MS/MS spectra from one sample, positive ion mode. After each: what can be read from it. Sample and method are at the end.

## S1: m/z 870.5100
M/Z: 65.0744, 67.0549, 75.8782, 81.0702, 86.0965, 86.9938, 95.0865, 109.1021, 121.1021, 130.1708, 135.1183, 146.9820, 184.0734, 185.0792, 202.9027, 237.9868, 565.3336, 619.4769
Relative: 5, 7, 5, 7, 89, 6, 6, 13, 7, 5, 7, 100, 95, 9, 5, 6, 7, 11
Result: Small ions: 109.1021 C8H13+, 86.0965 C5H12N+, 81.0702 C6H9+. Formula: undetermined. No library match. RT 7.5 min.

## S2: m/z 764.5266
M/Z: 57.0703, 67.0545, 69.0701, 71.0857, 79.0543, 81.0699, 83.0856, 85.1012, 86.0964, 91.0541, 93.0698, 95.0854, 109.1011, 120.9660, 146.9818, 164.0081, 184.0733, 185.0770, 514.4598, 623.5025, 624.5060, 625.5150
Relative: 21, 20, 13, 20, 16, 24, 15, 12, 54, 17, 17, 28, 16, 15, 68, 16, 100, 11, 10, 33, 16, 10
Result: Best ion formula, uncertain: C43H75NO8P+. A better scan would help confirm this. RT 7.7 min.

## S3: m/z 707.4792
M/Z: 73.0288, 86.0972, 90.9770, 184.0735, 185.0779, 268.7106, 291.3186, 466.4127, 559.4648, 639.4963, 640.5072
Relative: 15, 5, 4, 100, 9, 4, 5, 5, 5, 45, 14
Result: Small ions: 86.0972 C5H12N+, 73.0288 C3H5O2+. Formula: undetermined. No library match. RT 7.0 min.

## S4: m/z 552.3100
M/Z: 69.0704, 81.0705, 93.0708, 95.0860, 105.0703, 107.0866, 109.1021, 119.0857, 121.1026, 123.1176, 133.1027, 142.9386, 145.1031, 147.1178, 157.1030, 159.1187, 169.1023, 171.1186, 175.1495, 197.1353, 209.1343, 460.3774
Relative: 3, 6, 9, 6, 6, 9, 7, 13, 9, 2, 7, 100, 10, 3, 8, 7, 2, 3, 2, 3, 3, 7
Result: Small ions: 119.0857 C9H11+, 109.1021 C8H13+, 93.0708 C7H9+. Formula: undetermined. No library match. RT 6.7 min.

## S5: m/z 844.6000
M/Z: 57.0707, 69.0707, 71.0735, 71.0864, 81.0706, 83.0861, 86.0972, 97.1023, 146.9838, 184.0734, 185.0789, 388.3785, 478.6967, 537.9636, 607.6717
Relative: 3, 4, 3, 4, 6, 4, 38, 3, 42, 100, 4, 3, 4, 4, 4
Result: Small ions: 86.0972 C5H12N+, 81.0706 C6H9+. Formula: undetermined. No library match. RT 6.4 min.

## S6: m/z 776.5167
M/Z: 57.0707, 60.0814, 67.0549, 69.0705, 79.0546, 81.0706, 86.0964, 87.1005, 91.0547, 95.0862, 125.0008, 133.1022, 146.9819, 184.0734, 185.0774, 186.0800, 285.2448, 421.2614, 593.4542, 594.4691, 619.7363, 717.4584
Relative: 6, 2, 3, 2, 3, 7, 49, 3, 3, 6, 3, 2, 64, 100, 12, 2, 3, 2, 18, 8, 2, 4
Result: Best ion formula, uncertain: C42H76NNaO8P+. Class: Glycerophospholipids. A better scan would help confirm this. RT 7.1 min.

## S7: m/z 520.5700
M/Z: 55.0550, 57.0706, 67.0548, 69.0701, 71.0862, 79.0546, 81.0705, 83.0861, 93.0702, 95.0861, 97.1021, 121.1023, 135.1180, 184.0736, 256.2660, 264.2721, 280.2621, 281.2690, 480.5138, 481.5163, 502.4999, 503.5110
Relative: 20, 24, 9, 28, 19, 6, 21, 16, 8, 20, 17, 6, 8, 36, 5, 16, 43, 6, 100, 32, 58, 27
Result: Small ions: 81.0705 C6H9+, 69.0701 C5H9+, 57.0706 C4H9+. Formula: undetermined. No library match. RT 6.9 min.

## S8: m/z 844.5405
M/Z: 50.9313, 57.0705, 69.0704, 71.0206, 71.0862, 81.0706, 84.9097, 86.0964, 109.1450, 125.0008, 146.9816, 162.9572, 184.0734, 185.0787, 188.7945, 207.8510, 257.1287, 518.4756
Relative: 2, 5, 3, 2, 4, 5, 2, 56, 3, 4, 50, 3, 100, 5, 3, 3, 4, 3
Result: Small ions: 86.0964 C5H12N+, 57.0705 C4H9+. Formula: undetermined. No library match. RT 7.6 min.

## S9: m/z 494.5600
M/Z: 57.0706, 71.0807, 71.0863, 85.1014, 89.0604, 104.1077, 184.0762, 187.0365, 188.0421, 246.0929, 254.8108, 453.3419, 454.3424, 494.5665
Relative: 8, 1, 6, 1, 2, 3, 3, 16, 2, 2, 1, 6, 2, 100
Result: Small ions: 104.1077 C5H14NO+, 71.0863 C5H11+, 57.0706 C4H9+. Possible markers: 104.1077 (choline). Formula: undetermined. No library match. RT 7.6 min.

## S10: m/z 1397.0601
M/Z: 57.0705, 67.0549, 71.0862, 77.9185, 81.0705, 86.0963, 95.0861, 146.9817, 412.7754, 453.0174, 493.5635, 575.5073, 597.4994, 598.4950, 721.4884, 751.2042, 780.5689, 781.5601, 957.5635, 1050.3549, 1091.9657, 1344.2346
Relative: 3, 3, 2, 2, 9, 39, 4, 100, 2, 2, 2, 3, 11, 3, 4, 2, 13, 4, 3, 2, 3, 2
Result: Small ions: 86.0963 C5H12N+, 81.0705 C6H9+. Possible markers: 86.0963 (leucine or isoleucine immonium). Formula: undetermined. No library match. RT 7.0 min.

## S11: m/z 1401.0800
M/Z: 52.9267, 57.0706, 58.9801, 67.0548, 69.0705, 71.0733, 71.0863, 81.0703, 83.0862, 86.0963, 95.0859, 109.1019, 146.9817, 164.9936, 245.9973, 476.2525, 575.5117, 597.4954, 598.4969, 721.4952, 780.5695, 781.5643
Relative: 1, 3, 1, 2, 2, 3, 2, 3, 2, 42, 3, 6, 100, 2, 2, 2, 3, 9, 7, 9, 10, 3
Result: Small ions: 109.1019 C8H13+, 86.0963 C5H12N+. Possible markers: 86.0963 (leucine or isoleucine immonium). Formula: undetermined. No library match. RT 6.5 min.

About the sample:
Sample origin: Homo sapiens
Acquired on: Q Exactive
Preparation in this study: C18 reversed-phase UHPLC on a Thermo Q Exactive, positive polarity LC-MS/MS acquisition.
Method: C18 RP-UHPLC, positive mode, Q Exactive
Material: blood plasma
Project: ONR HumanStudy
Repository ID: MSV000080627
